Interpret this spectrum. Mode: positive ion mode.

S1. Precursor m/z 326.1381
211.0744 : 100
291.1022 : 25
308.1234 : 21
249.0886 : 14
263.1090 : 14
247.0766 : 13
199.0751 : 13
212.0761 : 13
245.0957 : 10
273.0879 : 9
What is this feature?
Best ion formula, uncertain: C19H20NO4+. RT = 176 s.
Assigned peaks: 291.1022 = C19H15O3+ (H2O + NH3 lost); 263.1090 = C18H15O2+ (CH5NO2 lost); 249.0886 = C17H13O2+ (C2H7NO2 lost); 247.0766 = C17H11O2+ (C2H9NO2 lost); 245.0957 = C18H13O+ (CH7NO3 lost); 211.0744 = C14H11O2+ (C5H9NO2 lost); 199.0751 = C13H11O2+ (C6H9NO2 lost)

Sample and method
Sample origin: Homo sapiens
Acquired on: maXis
Study design: Pregnant participants took a probiotic supplement intended to promote a vaginal microbiome associated with lower risk of spontaneous preterm birth. Vaginal swabs, rectal swabs and urine were collected before and after supplementation and profiled by untargeted LC-MS/MS.
Sample metadata: clinical group: pregnant; method: C18 RP-UHPLC, positive, Bruker maXis Impact; treatment: after probiotic supplement; material: vaginal swab
Project: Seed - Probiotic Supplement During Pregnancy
